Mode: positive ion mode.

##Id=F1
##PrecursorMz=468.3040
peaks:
  (111.0712, 6)
  (132.0797, 6) = C9H10N+
  (156.0769, 31) = C6H10N3O2+
  (173.1312, 7) = C13H17+
  (234.0423, 6)
  (253.1602, 8)
  (297.1192, 8)
  (334.1845, 6)
  (344.1735, 7)
  (400.6969, 5)
  (405.2809, 5)
  (422.2962, 7) = C23H40N3O4+ (CH2O2 lost)
  (450.2575, 7)
  (450.2932, 5) = C24H40N3O5+ (H2O lost)
  (465.1697, 5)
  (466.1891, 14)
  (466.2892, 45)
  (468.3035, 100) = precursor
$$$$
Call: Ion formula probably C24H42N3O6+. This scan alone may not settle the call. Retention 3.9 min.

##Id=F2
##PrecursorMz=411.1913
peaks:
  (145.0287, 17) = C9H5O2+
  (146.0320, 5)
  (147.0437, 44) = C9H7O2+
  (177.0529, 91) = C10H9O3+
  (178.0584, 16)
  (235.0552, 9)
  (235.1423, 39) = C13H19N2O2+
  (236.1451, 10)
  (261.1196, 4)
  (265.1548, 27) = C14H21N2O3+
  (266.1573, 4)
  (275.1289, 5)
  (291.1247, 14)
  (292.1332, 6) = C19H18NO2+
  (375.1724, 5) = C23H23N2O3+ (2 H2O lost)
  (409.1808, 4)
  (409.2167, 8)
  (411.1890, 100) = precursor
$$$$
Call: C23H27N2O5+; most likely C23H26N2O5 as [M+H]+. No structure assigned. This scan alone may not settle the call. Retention 3.9 min.
Ranked candidates for C23H26N2O5 [M+H]+: COc1cc(C=CC(=O)NCCCCNC(=O)C=Cc2ccc(O)cc2)ccc1O (0.34) | COc1ccc(C=CC(=O)NCCCCNC(=O)C=Cc2cccc(O)c2)cc1O (0.07) | Coumaroyl feruloylputrescine, COc1cc(C=CC(=O)N(CCCCN)C(=O)C=Cc2ccc(O)cc2)ccc1O (0.04) | none of these (0.55)

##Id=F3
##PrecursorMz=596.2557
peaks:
  (126.0231, 33)
  (200.1468, 13) = C11H22NS+
  (208.0651, 18)
  (227.1442, 23)
  (285.0753, 39)
  (319.2346, 13)
  (337.2470, 26)
  (338.2509, 14)
  (346.1801, 19)
  (462.2649, 100)
  (463.2634, 31)
  (480.2779, 55)
  (498.2854, 46) = C26H44NO6S+ (H2O4S lost)
  (554.2379, 20)
  (593.2000, 14)
  (593.2676, 19)
  (593.3241, 37)
  (594.3008, 18)
$$$$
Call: Ion formula probably C26H46NO10S2+. Class: Steroids and steroid derivatives. Retention 4.0 min.
Ranked candidates for C26H45NO10S2 [M+H]+: 3-Sulfocholyltaurine, CC(CCC(=O)NCCS(=O)(=O)O)C1CCC2C3C(O)CC4CC(OS(=O)(=O)O)CCC4(C)C3CC(O)C12C (0.10) | CC(CCC(=O)NCCS(=O)(=O)O)C1CCC2C3C(OS(=O)(=O)O)CC4CC(O)CCC4(C)C3CC(O)C12C (0.05) | CC(CCC(=O)NCCS(=O)(=O)O)C1CCC2C3C(OS(=O)(=O)O)C(O)C4CC(O)CCC4(C)C3CCC12C (0.05) | none of these (0.80)

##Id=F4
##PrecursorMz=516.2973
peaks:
  (126.0221, 59) = C2H8NO3S+
  (159.1152, 10) = C12H15+
  (161.1289, 12)
  (173.1334, 10) = C13H17+
  (175.1482, 13) = C13H19+
  (199.1438, 10)
  (208.0634, 16) = C7H14NO4S+
  (227.1849, 9)
  (319.2429, 9)
  (337.2488, 23) = C24H33O+
  (355.2609, 15) = C24H35O2+
  (462.2654, 52) = C26H40NO4S+ (3 H2O lost)
  (463.2717, 11)
  (480.2750, 100) = C26H42NO5S+ (2 H2O lost)
  (481.2791, 29)
  (482.2825, 12)
  (498.2848, 23) = C26H44NO6S+ (H2O lost)
  (514.2755, 7)
$$$$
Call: [M+H]+ of C26H45NO7S; best candidate, uncertain: taurohyocholic acid, CC(CCC(=O)NCCS(=O)(=O)O)C1CCC2C3C(O)C(O)C4CC(O)CCC4(C)C3CCC12C. Retention 4.1 min.
Ranked candidates for C26H45NO7S [M+H]+: taurohyocholic acid, CC(CCC(=O)NCCS(=O)(=O)O)C1CCC2C3C(O)C(O)C4CC(O)CCC4(C)C3CCC12C (0.55) | CC(CCC(=O)NCCS(=O)(=O)O)C1CCC2C3CC(O)C4CC(O)CCC4(C)C3CC(O)C12C (0.07) | CC(CCC(=O)NCCS(=O)(=O)O)C1CCC2C3(O)CCC4CC(O)CCC4(C)C3CC(O)C12C (0.05) | none of these (0.33)

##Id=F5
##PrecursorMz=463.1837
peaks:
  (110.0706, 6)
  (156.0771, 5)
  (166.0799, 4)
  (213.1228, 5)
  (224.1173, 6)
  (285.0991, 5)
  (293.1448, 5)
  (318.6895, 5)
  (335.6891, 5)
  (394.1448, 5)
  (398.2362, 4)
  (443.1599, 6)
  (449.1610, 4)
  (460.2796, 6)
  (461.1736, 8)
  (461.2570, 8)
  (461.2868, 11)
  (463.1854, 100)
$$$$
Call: The ion is C24H28N2NaO6+. Another ion of the same compound would help confirm this. Retention 4.0 min.

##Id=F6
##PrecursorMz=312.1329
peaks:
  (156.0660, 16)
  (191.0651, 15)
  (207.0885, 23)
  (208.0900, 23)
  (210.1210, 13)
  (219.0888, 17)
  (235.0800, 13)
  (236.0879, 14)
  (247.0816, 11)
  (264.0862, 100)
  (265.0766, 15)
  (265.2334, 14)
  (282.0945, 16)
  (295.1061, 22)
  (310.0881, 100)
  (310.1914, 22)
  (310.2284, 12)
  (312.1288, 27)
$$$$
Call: C17H18N3O3+; most likely C17H17N3O3 as [M+H]+. No structure assigned. Retention 3.9 min.

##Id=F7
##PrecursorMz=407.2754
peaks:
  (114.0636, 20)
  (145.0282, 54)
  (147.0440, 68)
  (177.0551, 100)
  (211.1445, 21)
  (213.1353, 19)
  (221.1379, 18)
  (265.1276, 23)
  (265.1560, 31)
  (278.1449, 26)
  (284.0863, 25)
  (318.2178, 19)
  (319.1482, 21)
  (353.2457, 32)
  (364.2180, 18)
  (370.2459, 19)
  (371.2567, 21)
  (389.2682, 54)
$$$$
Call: The ion is C24H39O5+. This scan alone may not settle the call. Retention 3.9 min.

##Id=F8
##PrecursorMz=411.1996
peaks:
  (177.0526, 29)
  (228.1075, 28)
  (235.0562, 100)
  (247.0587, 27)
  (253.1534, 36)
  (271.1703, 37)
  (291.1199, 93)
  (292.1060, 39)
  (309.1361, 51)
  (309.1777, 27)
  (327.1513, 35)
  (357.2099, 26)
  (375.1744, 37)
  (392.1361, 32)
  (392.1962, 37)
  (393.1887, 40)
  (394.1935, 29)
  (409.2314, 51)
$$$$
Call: Ion formula probably C21H31O8+. This scan alone may not settle the call. Much of the strong signal is not assigned to this ion. Retention 3.8 min.

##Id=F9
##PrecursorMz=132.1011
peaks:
  (86.0975, 100) = C5H12N+ (CH2O2 lost)
  (87.0993, 8)
  (98.0164, 13)
  (99.0058, 9)
  (100.0465, 9)
  (109.0239, 13)
  (132.1009, 78) = precursor
$$$$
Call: C6H14NO2+; most likely C6H13NO2 as [M+H]+. No structure assigned. This scan alone may not settle the call. Retention 4.1 min.
Ranked candidates for C6H13NO2 [M+H]+: Isoleucine, CCC(C)C(N)C(=O)O (0.27) | Leucine, CC(C)CC(N)C(=O)O (0.04) | none of these (0.69)

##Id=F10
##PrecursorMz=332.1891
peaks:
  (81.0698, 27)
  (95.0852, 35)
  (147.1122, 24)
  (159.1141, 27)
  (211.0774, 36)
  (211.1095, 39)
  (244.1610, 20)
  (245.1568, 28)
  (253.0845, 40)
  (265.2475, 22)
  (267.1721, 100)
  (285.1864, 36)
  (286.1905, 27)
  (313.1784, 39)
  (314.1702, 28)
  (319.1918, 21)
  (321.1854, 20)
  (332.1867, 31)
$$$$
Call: Ion formula probably C16H30NO4S+. This scan alone may not settle the call. Much of the strong signal is not assigned to this ion. Retention 4.1 min.

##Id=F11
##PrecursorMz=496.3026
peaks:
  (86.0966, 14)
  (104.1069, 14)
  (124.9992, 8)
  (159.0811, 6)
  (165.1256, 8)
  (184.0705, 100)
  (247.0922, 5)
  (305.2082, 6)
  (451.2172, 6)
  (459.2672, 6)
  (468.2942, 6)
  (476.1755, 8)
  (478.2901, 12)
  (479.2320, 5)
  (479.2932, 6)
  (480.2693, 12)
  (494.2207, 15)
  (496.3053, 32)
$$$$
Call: C23H47NO8P+; most likely C23H46NO8P as [M+H]+. No structure assigned. Retention 4.0 min.

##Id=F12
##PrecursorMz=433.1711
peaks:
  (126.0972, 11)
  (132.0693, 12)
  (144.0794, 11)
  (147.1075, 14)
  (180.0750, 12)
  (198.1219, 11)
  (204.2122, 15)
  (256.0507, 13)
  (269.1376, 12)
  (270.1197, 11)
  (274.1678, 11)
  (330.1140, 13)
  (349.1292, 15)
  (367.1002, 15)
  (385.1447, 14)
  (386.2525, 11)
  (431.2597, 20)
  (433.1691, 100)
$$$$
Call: The ion is C23H26N2NaO5+. Another ion of the same compound would help confirm this. Retention 3.9 min.

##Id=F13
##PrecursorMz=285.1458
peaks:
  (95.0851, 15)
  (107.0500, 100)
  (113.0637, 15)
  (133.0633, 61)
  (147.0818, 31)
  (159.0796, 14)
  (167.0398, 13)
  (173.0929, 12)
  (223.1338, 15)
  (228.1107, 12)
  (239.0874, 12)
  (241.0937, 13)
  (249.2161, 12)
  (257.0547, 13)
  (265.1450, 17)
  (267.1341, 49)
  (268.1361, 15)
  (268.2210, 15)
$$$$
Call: The ion is C18H21O3+. This scan alone may not settle the call. Retention 3.8 min.

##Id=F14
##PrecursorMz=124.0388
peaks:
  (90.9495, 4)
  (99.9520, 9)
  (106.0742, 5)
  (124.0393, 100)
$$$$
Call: Ion formula probably C6H6NO2+. Retention 4.1 min.

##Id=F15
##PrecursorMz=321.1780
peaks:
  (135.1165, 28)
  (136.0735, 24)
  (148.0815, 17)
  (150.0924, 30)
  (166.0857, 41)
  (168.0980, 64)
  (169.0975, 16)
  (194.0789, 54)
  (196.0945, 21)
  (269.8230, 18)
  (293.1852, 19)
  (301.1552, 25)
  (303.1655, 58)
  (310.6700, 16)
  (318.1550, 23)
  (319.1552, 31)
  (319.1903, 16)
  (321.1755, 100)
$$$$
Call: Neutral losses: H2O to 303.1655. Low-mass fragments fit 135.1165 C10H15+. No confident formula. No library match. Retention 3.9 min.

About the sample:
Species: Mus musculus
Instrument: maXis
Time: 6 months
Method: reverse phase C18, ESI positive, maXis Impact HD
Extract: ethanol-water (9:1)
Treatment: normal chow diet
Antibiotics: none
Strain: C57Bl/6
Material: feces
Title: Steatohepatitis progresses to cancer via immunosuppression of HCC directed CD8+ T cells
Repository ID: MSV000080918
